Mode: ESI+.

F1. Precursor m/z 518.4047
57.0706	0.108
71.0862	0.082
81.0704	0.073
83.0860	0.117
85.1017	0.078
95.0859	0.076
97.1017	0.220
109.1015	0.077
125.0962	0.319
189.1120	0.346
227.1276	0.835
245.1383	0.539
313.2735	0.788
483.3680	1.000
Tentative composition C28H56NO7+. RT = 724 s.
Peak formulas, by exact mass: m/z 57.0706 C4H9+; m/z 71.0862 C5H11+; m/z 81.0704 C6H9+; m/z 83.0860 C6H11+; m/z 85.1017 C6H13+; m/z 95.0859 C7H11+; m/z 97.1017 C7H13+; m/z 109.1015 C8H13+; m/z 125.0962 C8H13O+; m/z 189.1120 C9H17O4+; m/z 227.1276 C12H19O4+; m/z 245.1383 C12H21O5+; m/z 313.2735 C19H37O3+; m/z 483.3680 C28H51O6+

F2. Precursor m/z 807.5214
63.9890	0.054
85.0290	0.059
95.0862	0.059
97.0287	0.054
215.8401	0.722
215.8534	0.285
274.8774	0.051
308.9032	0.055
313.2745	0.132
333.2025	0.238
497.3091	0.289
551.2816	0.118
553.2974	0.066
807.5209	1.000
Unassigned. RT = 728 s

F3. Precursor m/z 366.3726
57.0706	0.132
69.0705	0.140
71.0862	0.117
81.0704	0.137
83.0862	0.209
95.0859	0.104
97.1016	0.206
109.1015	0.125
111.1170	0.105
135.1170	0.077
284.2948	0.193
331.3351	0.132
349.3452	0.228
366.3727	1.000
Composition C24H48NO+; not identified further. Estimated probability 1.00. RT = 728 s.
Peak formulas, by exact mass: m/z 57.0706 C4H9+; m/z 69.0705 C5H9+; m/z 71.0862 C5H11+; m/z 81.0704 C6H9+; m/z 83.0862 C6H11+; m/z 95.0859 C7H11+; m/z 97.1016 C7H13+; m/z 109.1015 C8H13+; m/z 111.1170 C8H15+; m/z 135.1170 C10H15+; m/z 284.2948 C18H38NO+; m/z 366.3727 C24H48NO+ precursor

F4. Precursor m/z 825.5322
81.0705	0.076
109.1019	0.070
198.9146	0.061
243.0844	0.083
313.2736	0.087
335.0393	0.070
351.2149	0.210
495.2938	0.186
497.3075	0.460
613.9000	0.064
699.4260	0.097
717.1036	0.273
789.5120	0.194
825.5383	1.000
Losses from the precursor: 2 H2O to 789.5120. RT = 729 s

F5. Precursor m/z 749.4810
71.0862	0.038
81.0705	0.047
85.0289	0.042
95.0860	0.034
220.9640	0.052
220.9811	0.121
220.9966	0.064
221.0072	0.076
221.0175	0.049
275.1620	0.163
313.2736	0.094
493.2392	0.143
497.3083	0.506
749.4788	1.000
Not annotated. RT = 731 s

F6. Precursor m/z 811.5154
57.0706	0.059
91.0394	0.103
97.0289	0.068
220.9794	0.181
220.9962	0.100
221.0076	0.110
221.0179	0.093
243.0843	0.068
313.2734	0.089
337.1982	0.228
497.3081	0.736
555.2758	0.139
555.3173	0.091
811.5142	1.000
Unassigned. RT = 733 s

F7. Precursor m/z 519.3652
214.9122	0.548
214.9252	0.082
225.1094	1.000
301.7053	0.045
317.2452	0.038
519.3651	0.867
Tentative composition C29H52NaO6+. This ion alone may not settle the call. Estimated probability 0.78. RT = 737 s.
Peak formulas, by exact mass: m/z 225.1094 C10H18NaO4+; m/z 519.3651 C29H52NaO6+ precursor

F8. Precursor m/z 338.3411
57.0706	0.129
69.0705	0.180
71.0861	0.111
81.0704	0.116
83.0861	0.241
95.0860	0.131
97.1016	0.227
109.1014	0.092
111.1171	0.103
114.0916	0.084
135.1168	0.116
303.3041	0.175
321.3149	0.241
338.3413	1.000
Ion C22H44NO+, likely [M+H]+ of C22H43NO; structure open. Class: Fatty Acyls. Estimated probability 0.95. RT = 739 s.
Peak formulas, by exact mass: m/z 57.0706 C4H9+; m/z 69.0705 C5H9+; m/z 71.0861 C5H11+; m/z 81.0704 C6H9+; m/z 83.0861 C6H11+; m/z 95.0860 C7H11+; m/z 97.1016 C7H13+; m/z 109.1014 C8H13+; m/z 111.1171 C8H15+; m/z 114.0916 C6H12NO+; m/z 135.1168 C10H15+; m/z 321.3149 C22H41O+; m/z 338.3413 C22H44NO+ precursor

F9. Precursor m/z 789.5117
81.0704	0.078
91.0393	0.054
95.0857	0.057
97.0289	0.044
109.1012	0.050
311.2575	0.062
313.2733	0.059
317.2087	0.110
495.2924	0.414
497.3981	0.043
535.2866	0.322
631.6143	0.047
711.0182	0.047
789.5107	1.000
Unassigned. RT = 740 s

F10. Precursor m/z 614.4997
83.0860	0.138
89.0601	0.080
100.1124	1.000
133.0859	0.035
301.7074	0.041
Ranked ion formulas (unconfirmed): C35H68NO7+ 0.49. RT = 741 s

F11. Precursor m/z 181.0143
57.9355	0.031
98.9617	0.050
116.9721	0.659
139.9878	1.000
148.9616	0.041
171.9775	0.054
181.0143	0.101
Reads as inorganic or metal-containing ion. Estimated probability 0.80. RT = 744 s

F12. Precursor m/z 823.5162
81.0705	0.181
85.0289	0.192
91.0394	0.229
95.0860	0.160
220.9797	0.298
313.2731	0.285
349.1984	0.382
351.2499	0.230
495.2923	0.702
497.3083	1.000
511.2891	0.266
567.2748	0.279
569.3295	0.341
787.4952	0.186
Unknown. RT = 744 s

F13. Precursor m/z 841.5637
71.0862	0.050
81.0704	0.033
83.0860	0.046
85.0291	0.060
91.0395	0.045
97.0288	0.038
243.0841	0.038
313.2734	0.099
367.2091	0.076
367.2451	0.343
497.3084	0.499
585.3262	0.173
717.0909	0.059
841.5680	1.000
Ion C44H82NaO13+, likely [M+Na]+ of C44H82O13; structure open. Class: Saccharolipids. Estimated probability 0.80. RT = 745 s.
Peak formulas, by exact mass: m/z 71.0862 C5H11+; m/z 81.0704 C6H9+; m/z 83.0860 C6H11+; m/z 85.0291 C4H5O2+; m/z 91.0395 C3H7O3+; m/z 97.0288 C5H5O2+; m/z 243.0841 C9H16NaO6+; m/z 313.2734 C19H37O3+; m/z 367.2091 C18H32NaO6+; m/z 367.2451 C19H36NaO5+; m/z 497.3084 C25H46NaO8+; m/z 585.3262 C28H50NaO11+; m/z 841.5680 C44H82NaO13+ precursor

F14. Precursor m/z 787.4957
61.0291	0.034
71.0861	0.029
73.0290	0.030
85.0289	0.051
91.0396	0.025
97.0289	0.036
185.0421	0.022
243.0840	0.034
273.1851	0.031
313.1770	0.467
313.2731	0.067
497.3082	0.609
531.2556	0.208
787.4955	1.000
Ion C43H72NaO11+, likely [M+Na]+ of C43H72O11; structure open. Estimated probability 0.83. RT = 745 s.
Peak formulas, by exact mass: m/z 61.0291 C2H5O2+; m/z 71.0861 C5H11+; m/z 73.0290 C3H5O2+; m/z 85.0289 C4H5O2+; m/z 91.0396 C3H7O3+; m/z 97.0289 C5H5O2+; m/z 243.0840 C9H16NaO6+; m/z 273.1851 C18H25O2+; m/z 313.1770 C18H26NaO3+; m/z 497.3082 C25H46NaO8+; m/z 787.4955 C43H72NaO11+ precursor

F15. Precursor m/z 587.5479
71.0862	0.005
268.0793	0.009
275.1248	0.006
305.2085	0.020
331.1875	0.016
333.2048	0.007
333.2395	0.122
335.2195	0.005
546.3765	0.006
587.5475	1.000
Tentative composition C36H72N2NaO2+. This ion alone may not settle the call. RT = 746 s

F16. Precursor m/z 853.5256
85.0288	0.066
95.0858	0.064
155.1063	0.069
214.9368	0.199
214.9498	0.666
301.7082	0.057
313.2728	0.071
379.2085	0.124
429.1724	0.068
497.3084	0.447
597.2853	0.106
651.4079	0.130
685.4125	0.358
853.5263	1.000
Unassigned. RT = 746 s

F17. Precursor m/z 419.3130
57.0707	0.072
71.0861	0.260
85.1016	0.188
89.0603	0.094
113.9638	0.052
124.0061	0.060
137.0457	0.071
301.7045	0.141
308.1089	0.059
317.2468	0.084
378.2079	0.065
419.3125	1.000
Tentative composition C24H44NaO4+. Estimated probability 0.50. RT = 748 s.
Peak formulas, by exact mass: m/z 57.0707 C4H9+; m/z 71.0861 C5H11+; m/z 85.1016 C6H13+; m/z 317.2468 C19H34NaO2+; m/z 419.3125 C24H44NaO4+ precursor

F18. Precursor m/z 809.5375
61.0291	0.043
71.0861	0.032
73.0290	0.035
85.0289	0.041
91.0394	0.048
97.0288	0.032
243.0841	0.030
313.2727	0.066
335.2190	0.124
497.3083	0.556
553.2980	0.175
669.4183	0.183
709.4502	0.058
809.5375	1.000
No confident match or formula. RT = 748 s

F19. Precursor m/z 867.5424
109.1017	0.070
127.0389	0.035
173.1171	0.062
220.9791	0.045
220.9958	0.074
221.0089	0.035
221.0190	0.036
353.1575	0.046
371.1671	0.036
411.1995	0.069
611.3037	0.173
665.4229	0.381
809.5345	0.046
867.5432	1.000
No confident match or formula. RT = 749 s

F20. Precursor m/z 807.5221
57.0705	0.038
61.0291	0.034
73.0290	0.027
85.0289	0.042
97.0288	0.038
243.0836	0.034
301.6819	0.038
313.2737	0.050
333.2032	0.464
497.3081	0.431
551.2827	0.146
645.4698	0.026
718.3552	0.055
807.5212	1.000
Tentative composition C43H76NaO12+. Estimated probability 0.69. RT = 751 s.
Peak formulas, by exact mass: m/z 57.0705 C4H9+; m/z 61.0291 C2H5O2+; m/z 73.0290 C3H5O2+; m/z 85.0289 C4H5O2+; m/z 97.0288 C5H5O2+; m/z 243.0836 C9H16NaO6+; m/z 313.2737 C19H37O3+; m/z 333.2032 C18H30NaO4+; m/z 497.3081 C25H46NaO8+; m/z 551.2827 C27H44NaO10+; m/z 645.4698 C37H66NaO7+; m/z 807.5212 C43H76NaO12+ precursor

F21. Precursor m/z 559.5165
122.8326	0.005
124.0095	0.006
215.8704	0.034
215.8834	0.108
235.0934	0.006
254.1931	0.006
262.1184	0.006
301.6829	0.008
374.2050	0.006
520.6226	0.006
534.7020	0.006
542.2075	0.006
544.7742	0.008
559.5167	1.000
Reads as inorganic or metal-containing ion. Estimated probability 0.65. RT = 753 s

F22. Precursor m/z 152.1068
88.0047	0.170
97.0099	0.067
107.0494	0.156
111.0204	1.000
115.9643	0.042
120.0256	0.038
Tentative composition C9H14NO+. Much of the strong signal is not assigned to this ion. RT = 755 s

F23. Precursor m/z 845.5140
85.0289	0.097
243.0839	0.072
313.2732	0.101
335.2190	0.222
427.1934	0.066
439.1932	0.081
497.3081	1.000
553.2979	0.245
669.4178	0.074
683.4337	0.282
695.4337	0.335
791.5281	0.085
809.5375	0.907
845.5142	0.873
No annotation. RT = 755 s

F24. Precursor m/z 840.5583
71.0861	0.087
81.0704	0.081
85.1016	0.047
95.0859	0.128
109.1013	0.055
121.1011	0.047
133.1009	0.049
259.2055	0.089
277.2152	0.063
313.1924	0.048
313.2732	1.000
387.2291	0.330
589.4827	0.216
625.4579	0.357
Unassigned. RT = 756 s

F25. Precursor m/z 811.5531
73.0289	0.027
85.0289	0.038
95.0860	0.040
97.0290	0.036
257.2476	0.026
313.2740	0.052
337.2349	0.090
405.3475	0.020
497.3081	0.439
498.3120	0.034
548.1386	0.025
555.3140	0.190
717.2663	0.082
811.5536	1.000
No annotation. RT = 757 s

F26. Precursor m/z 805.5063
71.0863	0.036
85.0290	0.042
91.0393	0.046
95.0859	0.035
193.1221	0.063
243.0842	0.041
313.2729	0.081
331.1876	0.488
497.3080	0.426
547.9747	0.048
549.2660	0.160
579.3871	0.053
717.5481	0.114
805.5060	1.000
Ion C43H74NaO12+, likely [M+Na]+ of C43H74O12; structure open. Estimated probability 0.89. RT = 759 s.
Peak formulas, by exact mass: m/z 71.0863 C5H11+; m/z 85.0290 C4H5O2+; m/z 91.0393 C3H7O3+; m/z 95.0859 C7H11+; m/z 193.1221 C12H17O2+; m/z 243.0842 C9H16NaO6+; m/z 331.1876 C18H28NaO4+; m/z 497.3080 C25H46NaO8+; m/z 579.3871 C31H56NaO8+; m/z 805.5060 C43H74NaO12+ precursor

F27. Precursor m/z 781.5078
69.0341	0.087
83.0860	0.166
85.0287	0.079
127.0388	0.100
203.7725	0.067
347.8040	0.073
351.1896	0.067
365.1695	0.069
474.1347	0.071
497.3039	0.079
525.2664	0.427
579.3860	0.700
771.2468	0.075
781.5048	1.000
No annotation. RT = 766 s

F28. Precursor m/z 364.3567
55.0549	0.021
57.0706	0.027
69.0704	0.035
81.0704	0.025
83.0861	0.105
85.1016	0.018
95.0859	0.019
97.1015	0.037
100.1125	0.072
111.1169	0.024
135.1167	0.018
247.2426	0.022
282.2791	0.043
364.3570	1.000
Ion C24H46NO+, likely [M+H]+ of C24H45NO; structure open. Estimated probability 0.71. RT = 771 s.
Peak formulas, by exact mass: m/z 55.0549 C4H7+; m/z 57.0706 C4H9+; m/z 69.0704 C5H9+; m/z 81.0704 C6H9+; m/z 83.0861 C6H11+; m/z 85.1016 C6H13+; m/z 95.0859 C7H11+; m/z 97.1015 C7H13+; m/z 100.1125 C6H14N+; m/z 111.1169 C8H15+; m/z 135.1167 C10H15+; m/z 247.2426 C18H31+; m/z 282.2791 C18H36NO+; m/z 364.3570 C24H46NO+ precursor

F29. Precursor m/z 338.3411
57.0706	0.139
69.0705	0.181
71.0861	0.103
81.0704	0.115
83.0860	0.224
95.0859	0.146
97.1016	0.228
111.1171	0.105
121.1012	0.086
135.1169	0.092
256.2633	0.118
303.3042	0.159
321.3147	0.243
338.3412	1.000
Composition C22H44NO+; not identified further. Class: Fatty Acyls. Estimated probability 1.00. RT = 774 s.
Peak formulas, by exact mass: m/z 57.0706 C4H9+; m/z 69.0705 C5H9+; m/z 71.0861 C5H11+; m/z 81.0704 C6H9+; m/z 83.0860 C6H11+; m/z 95.0859 C7H11+; m/z 97.1016 C7H13+; m/z 111.1171 C8H15+; m/z 121.1012 C9H13+; m/z 135.1169 C10H15+; m/z 256.2633 C16H34NO+; m/z 338.3412 C22H44NO+ precursor

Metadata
Species named by the depositors: Synechococcus and Environmental
MS platform: Q-Exactive HF
Preparation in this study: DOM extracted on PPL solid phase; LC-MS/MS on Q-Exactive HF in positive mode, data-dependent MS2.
Sample metadata: method: Q-Exactive HF, positive mode, MS2
Data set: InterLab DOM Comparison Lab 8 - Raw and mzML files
